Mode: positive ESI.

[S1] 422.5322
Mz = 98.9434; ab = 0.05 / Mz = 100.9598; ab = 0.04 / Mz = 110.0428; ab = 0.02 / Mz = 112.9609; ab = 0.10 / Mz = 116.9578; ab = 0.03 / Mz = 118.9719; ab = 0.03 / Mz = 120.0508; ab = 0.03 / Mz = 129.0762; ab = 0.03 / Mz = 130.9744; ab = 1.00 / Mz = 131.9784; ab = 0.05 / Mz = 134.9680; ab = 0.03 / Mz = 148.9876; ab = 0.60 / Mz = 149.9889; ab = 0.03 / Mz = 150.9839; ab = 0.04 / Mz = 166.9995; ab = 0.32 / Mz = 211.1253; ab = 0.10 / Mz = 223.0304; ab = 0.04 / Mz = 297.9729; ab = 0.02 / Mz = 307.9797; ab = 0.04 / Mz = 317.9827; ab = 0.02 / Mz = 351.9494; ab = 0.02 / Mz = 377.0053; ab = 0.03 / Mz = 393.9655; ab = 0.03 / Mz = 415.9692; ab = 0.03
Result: Likely inorganic or metal-containing ion. RT = 2.7 min

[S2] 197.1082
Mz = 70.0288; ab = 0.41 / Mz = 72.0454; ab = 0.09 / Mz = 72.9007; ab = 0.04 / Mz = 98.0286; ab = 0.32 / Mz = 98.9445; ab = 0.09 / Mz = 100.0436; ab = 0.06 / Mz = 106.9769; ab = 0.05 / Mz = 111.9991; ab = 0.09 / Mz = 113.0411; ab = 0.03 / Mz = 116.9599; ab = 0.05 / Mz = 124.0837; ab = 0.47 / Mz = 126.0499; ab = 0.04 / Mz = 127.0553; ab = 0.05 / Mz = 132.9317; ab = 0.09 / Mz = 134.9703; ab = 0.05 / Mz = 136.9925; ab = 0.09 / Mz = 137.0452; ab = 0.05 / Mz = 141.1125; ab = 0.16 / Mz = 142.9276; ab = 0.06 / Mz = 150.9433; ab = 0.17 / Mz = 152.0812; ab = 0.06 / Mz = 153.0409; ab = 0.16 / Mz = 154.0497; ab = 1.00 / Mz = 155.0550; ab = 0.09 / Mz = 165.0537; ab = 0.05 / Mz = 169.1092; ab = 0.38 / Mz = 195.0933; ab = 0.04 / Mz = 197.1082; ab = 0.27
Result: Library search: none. No confident formula. RT = 2.7 min

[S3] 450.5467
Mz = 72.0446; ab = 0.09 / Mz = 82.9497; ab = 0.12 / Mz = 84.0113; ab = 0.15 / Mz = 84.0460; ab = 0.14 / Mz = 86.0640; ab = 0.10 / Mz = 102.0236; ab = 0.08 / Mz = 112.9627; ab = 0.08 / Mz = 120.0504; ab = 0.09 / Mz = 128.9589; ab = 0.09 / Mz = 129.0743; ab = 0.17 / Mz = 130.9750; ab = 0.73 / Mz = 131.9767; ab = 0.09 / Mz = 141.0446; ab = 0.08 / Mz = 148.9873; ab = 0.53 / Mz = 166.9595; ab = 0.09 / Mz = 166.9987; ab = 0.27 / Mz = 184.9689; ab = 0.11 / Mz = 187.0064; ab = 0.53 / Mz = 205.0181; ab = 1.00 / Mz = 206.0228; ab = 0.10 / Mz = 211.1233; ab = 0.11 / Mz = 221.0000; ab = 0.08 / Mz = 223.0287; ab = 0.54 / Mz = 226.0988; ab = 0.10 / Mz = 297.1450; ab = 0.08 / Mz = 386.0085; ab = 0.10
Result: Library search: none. No confident formula. Low-mass fragments fit 141.0446 C9H5N2+, 72.0446 C3H6NO+. RT = 2.8 min

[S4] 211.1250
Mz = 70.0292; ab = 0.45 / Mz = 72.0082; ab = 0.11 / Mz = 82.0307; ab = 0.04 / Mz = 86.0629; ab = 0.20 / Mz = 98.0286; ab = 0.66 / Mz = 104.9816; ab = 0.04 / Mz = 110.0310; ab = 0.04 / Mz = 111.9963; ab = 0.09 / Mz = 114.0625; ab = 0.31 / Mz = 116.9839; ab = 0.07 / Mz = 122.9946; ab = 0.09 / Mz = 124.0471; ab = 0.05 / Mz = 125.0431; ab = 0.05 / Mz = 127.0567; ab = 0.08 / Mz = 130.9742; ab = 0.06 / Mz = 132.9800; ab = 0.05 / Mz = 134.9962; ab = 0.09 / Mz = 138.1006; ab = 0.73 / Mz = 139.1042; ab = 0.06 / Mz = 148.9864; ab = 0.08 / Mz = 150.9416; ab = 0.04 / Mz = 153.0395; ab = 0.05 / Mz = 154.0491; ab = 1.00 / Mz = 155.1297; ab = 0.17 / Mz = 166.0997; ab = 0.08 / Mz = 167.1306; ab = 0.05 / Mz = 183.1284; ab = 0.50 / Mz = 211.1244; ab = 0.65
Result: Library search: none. No confident formula. RT = 3.1 min

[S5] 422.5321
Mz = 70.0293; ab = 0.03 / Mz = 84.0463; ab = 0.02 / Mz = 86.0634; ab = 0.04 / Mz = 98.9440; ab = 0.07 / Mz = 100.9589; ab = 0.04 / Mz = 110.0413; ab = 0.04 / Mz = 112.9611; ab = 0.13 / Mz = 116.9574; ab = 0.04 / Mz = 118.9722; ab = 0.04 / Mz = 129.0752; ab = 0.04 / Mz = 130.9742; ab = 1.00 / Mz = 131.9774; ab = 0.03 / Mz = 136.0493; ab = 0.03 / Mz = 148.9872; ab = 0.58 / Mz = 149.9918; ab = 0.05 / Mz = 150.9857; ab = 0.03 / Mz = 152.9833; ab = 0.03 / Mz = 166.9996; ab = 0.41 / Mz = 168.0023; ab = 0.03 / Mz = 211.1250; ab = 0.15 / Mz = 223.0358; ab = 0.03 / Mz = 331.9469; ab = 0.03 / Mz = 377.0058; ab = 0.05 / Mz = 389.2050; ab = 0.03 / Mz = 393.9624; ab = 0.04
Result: Likely inorganic or metal-containing ion. RT = 3.2 min

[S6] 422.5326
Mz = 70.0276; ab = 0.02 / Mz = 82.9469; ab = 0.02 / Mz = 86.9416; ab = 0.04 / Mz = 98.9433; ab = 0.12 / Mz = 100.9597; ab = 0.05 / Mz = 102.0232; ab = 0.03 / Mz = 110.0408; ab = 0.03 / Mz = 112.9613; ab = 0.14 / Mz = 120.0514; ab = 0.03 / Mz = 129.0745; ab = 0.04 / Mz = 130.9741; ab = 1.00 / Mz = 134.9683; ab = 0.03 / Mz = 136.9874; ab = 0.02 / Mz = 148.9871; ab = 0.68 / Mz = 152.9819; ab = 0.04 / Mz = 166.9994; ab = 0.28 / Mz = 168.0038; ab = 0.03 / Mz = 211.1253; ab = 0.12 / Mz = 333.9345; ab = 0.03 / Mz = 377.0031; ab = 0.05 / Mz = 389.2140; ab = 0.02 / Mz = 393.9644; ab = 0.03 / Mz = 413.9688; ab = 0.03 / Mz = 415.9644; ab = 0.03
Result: Likely inorganic or metal-containing ion. RT = 3.2 min

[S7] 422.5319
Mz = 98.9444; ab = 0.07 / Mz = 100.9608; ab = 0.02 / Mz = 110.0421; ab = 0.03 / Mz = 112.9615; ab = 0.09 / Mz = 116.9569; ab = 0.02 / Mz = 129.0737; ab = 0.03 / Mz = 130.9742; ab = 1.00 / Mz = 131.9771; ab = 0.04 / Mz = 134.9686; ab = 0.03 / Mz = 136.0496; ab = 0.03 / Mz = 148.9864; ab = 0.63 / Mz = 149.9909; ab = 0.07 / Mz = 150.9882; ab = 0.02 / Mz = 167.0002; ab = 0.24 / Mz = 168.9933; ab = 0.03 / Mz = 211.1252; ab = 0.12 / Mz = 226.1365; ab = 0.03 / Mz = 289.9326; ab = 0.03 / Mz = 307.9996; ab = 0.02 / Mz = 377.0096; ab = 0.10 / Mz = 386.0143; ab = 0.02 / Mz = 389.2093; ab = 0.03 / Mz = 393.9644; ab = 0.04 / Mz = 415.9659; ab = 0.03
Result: Likely inorganic or metal-containing ion. RT = 3.2 min

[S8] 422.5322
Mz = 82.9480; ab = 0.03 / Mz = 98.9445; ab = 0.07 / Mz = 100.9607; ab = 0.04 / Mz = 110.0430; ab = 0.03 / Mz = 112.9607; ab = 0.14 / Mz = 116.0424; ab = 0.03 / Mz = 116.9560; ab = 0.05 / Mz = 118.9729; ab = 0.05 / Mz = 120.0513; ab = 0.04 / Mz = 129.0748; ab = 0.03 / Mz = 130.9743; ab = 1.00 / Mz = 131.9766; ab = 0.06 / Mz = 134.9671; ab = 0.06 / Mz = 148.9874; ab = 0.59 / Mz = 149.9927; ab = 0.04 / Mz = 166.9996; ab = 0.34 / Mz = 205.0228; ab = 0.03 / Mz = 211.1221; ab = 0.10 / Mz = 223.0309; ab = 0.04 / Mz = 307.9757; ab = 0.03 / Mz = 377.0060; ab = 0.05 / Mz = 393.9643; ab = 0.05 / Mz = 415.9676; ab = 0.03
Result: Likely inorganic or metal-containing ion. RT = 3.2 min

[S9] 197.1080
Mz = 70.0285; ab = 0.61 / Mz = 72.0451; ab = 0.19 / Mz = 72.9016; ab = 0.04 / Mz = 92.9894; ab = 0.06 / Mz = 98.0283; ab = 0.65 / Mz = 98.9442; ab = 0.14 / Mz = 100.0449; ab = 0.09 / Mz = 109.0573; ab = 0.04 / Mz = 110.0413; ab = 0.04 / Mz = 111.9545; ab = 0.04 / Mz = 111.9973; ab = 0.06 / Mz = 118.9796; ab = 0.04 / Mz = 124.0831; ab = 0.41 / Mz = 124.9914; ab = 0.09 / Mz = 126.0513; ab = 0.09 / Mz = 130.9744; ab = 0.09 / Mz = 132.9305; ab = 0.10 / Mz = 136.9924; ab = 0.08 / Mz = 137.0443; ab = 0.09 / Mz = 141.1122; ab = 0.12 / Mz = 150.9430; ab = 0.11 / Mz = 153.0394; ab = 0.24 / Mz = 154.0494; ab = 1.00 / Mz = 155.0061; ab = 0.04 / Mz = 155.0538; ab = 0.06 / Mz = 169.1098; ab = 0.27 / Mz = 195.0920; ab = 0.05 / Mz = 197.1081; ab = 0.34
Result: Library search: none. No confident formula. RT = 3.3 min

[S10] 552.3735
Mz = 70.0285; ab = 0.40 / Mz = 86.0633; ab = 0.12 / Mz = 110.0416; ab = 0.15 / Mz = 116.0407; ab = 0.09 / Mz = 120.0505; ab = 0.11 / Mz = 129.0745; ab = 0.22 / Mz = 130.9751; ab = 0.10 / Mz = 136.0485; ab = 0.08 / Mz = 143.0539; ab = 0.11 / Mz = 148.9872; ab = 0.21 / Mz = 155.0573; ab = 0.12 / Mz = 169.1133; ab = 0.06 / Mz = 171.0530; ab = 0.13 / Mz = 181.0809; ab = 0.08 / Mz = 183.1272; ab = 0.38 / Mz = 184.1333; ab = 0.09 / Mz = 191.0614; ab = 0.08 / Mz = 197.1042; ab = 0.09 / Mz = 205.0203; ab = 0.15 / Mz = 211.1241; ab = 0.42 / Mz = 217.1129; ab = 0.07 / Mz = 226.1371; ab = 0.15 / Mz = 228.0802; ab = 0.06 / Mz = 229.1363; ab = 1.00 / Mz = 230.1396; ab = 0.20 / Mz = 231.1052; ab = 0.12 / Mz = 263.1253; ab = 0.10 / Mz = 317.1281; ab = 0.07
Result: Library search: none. No confident formula. Low-mass fragments fit 70.0285 C3H4NO+. RT = 3.4 min

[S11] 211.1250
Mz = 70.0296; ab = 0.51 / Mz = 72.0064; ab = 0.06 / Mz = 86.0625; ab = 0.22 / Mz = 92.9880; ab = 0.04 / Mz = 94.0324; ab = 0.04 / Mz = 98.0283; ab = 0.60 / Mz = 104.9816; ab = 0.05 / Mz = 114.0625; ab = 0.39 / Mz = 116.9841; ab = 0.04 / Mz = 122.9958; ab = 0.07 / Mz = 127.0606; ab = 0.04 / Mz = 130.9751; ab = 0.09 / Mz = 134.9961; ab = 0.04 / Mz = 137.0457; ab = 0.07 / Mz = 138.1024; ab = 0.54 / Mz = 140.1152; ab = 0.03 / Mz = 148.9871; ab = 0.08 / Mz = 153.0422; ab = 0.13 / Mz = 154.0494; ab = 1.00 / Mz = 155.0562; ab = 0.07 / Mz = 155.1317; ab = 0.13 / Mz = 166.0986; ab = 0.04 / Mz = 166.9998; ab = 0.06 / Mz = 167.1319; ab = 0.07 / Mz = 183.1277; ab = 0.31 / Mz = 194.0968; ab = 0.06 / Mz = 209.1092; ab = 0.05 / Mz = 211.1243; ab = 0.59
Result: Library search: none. No confident formula. RT = 3.7 min

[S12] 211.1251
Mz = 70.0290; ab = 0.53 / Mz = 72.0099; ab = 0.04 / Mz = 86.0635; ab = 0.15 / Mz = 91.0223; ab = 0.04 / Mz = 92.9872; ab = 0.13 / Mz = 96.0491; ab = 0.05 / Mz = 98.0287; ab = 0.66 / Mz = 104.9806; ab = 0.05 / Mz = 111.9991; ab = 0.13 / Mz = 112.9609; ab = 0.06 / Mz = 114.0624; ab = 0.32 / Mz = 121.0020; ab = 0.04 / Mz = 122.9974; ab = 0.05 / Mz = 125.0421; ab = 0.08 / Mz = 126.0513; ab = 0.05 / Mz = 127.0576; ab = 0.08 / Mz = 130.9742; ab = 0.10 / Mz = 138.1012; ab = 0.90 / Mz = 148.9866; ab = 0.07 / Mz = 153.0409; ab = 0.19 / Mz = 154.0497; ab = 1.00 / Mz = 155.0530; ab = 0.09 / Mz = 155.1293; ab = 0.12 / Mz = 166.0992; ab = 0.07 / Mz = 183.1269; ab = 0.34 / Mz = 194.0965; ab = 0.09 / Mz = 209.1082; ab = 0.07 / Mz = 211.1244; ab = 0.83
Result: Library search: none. No confident formula. RT = 3.7 min

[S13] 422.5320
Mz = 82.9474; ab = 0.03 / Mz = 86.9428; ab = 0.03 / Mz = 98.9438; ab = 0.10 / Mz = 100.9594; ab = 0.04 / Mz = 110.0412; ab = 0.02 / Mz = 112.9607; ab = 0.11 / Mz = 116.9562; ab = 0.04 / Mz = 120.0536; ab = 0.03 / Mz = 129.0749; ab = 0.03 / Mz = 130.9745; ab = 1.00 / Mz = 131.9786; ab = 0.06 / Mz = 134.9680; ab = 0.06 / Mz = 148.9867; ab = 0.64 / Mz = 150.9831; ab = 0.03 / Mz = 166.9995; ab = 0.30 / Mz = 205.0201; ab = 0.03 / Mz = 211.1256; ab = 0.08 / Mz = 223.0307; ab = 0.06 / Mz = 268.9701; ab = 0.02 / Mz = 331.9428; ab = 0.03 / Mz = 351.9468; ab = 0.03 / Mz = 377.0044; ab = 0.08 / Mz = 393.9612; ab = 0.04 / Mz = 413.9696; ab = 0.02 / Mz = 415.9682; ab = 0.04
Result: Likely inorganic or metal-containing ion. RT = 3.8 min

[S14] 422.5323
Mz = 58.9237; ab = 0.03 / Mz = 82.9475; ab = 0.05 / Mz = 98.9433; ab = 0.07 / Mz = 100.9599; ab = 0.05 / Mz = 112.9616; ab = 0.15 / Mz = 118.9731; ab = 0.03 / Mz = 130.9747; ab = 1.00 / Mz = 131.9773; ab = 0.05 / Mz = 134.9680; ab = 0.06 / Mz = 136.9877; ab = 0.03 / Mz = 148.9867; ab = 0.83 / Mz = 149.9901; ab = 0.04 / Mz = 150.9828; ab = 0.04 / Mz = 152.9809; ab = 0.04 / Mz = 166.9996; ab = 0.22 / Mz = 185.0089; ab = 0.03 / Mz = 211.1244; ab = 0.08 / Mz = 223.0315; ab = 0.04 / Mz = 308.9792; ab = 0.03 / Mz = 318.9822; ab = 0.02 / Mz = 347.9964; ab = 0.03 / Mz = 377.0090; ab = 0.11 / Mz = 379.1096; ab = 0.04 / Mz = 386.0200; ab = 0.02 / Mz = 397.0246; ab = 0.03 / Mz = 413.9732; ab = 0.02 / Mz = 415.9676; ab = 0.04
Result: Likely inorganic or metal-containing ion. RT = 3.8 min

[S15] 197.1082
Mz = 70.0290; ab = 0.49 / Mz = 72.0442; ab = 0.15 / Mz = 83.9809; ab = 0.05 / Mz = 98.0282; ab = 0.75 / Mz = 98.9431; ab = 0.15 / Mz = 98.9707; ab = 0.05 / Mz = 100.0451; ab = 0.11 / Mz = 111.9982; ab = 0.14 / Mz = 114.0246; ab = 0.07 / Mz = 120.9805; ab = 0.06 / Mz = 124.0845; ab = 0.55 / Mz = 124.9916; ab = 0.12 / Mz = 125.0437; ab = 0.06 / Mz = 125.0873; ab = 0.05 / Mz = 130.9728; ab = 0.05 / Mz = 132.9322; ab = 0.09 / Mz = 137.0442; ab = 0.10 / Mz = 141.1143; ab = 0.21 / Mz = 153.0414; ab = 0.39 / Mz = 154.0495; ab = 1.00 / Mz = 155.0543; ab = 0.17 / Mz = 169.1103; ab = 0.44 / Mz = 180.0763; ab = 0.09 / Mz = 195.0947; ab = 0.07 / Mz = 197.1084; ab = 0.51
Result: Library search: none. No confident formula. RT = 3.8 min

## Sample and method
Instrument: impact HD
Sample metadata: run type: pooled QC
Study: Human Skin Microbiome Isolates
Repository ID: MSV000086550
